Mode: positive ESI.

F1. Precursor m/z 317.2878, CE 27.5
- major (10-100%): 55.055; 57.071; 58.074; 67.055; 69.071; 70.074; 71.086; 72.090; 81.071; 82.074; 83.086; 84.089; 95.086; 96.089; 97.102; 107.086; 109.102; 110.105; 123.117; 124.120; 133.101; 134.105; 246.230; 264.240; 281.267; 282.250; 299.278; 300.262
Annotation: Neutral losses: NH3 to 300.262, H2O to 299.278, H2O + NH3 to 282.250, 2 H2O to 281.267. Fragments with one fitting formula: 109.102 C8H13+, 107.086 C8H11+, 97.102 C7H13+, 95.086 C7H11+.

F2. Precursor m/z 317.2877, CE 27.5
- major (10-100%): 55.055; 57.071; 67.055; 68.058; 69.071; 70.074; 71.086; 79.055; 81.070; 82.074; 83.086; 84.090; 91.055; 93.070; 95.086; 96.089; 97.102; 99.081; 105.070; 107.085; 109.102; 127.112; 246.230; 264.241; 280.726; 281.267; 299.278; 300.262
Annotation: Neutral losses: NH3 to 300.262, H2O to 299.278, 2 H2O to 281.267. Fragments with one fitting formula: 109.102 C8H13+, 107.085 C8H11+, 105.070 C8H9+, 97.102 C7H13+, 95.086 C7H11+, 93.070 C7H9+, 83.086 C6H11+, 81.070 C6H9+, 79.055 C6H7+, 71.086 C5H11+, 67.055 C5H7+.

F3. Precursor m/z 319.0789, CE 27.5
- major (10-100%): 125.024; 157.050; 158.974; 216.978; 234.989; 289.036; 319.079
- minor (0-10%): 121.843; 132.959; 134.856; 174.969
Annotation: Fragments with one fitting formula: 157.050 C7H9O4+, 125.024 C6H5O3+.

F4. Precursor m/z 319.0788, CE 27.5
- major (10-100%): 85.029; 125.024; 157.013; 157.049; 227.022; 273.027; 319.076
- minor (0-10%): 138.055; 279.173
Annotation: Fragments with one fitting formula: 157.013 C6H5O5+, 138.055 C7H8NO2+, 125.024 C6H5O3+, 85.029 C4H5O2+.

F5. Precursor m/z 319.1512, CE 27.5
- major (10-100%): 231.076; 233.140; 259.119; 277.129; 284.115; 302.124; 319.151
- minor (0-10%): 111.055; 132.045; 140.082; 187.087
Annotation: Ion formula probably C14H19N6O3+.
Peaks:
- m/z 132.045 C8H6NO+
- m/z 231.076 C12H11N2O3+ loss of C2H8N4
- m/z 233.140 C12H17N4O+ loss of C2H2N2O2
- m/z 259.119 C13H15N4O2+ loss of CH4N2O
- m/z 277.129 C13H17N4O3+ loss of CH2N2
- m/z 284.115 C14H14N5O2+ loss of H2O + NH3
- m/z 302.124 C14H16N5O3+ loss of NH3
- m/z 319.151 precursor

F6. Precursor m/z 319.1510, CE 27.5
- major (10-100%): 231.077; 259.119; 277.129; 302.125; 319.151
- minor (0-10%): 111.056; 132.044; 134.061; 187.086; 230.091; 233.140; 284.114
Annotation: Neutral losses: NH3 to 302.125. Candidate ion formulas, none certain: C14H19N6O3+ (96% of fragment height); C13H23N2O7+ (80% of fragment height). If right, neutral C14H18N6O3, [M+H]+. Under C14H19N6O3+: peaks explained: 302.125 C14H16N5O3+, 284.114 C14H14N5O2+, 277.129 C13H17N4O3+, 259.119 C13H15N4O2+, 233.140 C12H17N4O+, 231.077 C12H11N2O3+, 187.086 C11H11N2O+, 132.044 C8H6NO+, 111.056 C5H7N2O+.

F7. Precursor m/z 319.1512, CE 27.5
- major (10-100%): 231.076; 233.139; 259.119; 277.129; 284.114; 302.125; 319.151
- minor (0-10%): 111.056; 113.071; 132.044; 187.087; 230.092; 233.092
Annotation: Ion formula probably C14H19N6O3+.
Peaks:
- m/z 132.044 C8H6NO+
- m/z 187.087 C11H11N2O+
- m/z 230.092 C12H12N3O2+ loss of C2H7N3O
- m/z 231.076 C12H11N2O3+ loss of C2H8N4
- m/z 233.139 C12H17N4O+ loss of C2H2N2O2
- m/z 259.119 C13H15N4O2+ loss of CH4N2O
- m/z 277.129 C13H17N4O3+ loss of CH2N2
- m/z 284.114 C14H14N5O2+ loss of H2O + NH3
- m/z 302.125 C14H16N5O3+ loss of NH3
- m/z 319.151 precursor

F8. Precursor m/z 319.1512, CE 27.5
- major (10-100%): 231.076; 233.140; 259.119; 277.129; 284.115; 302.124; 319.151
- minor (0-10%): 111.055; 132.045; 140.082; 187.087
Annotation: Ion formula probably C14H19N6O3+.
Peaks:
- m/z 132.045 C8H6NO+
- m/z 231.076 C12H11N2O3+ loss of C2H8N4
- m/z 233.140 C12H17N4O+ loss of C2H2N2O2
- m/z 259.119 C13H15N4O2+ loss of CH4N2O
- m/z 277.129 C13H17N4O3+ loss of CH2N2
- m/z 284.115 C14H14N5O2+ loss of H2O + NH3
- m/z 302.124 C14H16N5O3+ loss of NH3
- m/z 319.151 precursor

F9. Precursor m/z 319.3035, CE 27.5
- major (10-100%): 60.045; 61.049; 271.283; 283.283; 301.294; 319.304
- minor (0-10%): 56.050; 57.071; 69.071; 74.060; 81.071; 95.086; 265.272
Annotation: Neutral losses: H2O to 301.294, 2 H2O to 283.283.

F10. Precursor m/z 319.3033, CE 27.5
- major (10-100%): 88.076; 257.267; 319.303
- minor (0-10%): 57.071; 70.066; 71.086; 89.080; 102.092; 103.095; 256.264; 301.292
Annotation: Fragments with one fitting formula: 102.092 C5H12NO+, 88.076 C4H10NO+.

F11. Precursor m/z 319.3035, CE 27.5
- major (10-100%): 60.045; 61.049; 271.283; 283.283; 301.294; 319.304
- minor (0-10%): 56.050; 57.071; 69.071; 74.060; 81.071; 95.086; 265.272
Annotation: Neutral losses: H2O to 301.294, 2 H2O to 283.283.

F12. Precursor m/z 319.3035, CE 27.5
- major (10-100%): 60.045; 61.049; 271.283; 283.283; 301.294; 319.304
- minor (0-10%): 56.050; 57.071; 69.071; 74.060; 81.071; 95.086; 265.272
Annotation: Neutral losses: H2O to 301.294, 2 H2O to 283.283.

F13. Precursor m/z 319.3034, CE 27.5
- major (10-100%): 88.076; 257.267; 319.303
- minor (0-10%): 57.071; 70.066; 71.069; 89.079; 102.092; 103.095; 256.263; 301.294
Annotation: Fragments with one fitting formula: 102.092 C5H12NO+, 88.076 C4H10NO+.

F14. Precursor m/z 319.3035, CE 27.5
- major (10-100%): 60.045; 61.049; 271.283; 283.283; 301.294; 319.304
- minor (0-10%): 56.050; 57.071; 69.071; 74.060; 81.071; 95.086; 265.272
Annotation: Neutral losses: H2O to 301.294, 2 H2O to 283.283.

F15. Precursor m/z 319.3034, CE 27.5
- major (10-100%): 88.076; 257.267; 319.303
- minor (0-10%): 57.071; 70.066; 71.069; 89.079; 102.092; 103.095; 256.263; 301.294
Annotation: Fragments with one fitting formula: 102.092 C5H12NO+, 88.076 C4H10NO+.

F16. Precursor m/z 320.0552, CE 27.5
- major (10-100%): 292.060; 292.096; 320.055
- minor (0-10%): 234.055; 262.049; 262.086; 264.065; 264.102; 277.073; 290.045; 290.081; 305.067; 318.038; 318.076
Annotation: Likely formula C18H9NO5 ([M+H]+, ion C18H10NO5+).

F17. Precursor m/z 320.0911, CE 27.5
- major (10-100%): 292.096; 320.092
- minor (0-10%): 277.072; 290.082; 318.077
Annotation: Likely Coptisine, c1c2c(cc3c1OCO3)-c1cc3ccc4c(c3c[n+]1CC2)OCO4 (C19H14NO4, [M]+). Likely class: Protoberberine alkaloids and derivatives.
Peaks:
- m/z 290.082 C18H12NO3+ loss of CH2O
- m/z 292.096 C18H14NO3+ loss of CO
- m/z 320.092 precursor
Chance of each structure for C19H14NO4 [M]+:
- 0.77 Coptisine, c1c2c(cc3c1OCO3)-c1cc3ccc4c(c3c[n+]1CC2)OCO4
- 0.07 Pseudocoptisine, c1c2c(cc3c1OCO3)-c1cc3cc4c(cc3c[n+]1CC2)OCO4
- 0.06 C1=C2c3ccc4c(c3C=[N+]2CCc2cc3c(cc21)OCO3)OCO4
- 0.10 other

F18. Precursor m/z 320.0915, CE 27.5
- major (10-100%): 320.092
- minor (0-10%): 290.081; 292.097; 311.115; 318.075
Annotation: Likely Coptisine, c1c2c(cc3c1OCO3)-c1cc3ccc4c(c3c[n+]1CC2)OCO4 (C19H14NO4, [M]+). Likely class: Protoberberine alkaloids and derivatives.
Peaks:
- m/z 290.081 C18H12NO3+ loss of CH2O
- m/z 292.097 C18H14NO3+ loss of CO
- m/z 320.092 precursor
Chance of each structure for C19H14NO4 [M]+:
- 0.76 Coptisine, c1c2c(cc3c1OCO3)-c1cc3ccc4c(c3c[n+]1CC2)OCO4
- 0.07 Pseudocoptisine, c1c2c(cc3c1OCO3)-c1cc3cc4c(cc3c[n+]1CC2)OCO4
- 0.06 C1=C2c3ccc4c(c3C=[N+]2CCc2cc3c(cc21)OCO3)OCO4
- 0.11 other

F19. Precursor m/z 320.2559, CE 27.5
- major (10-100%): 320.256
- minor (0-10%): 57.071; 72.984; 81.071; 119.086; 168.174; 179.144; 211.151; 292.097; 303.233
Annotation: Fragments with one fitting formula: 168.174 C11H22N+, 119.086 C9H11+, 81.071 C6H9+.

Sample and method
Organism listed for the study: Coptis chinensis
Mass spectrometer: Q Exactive
Study: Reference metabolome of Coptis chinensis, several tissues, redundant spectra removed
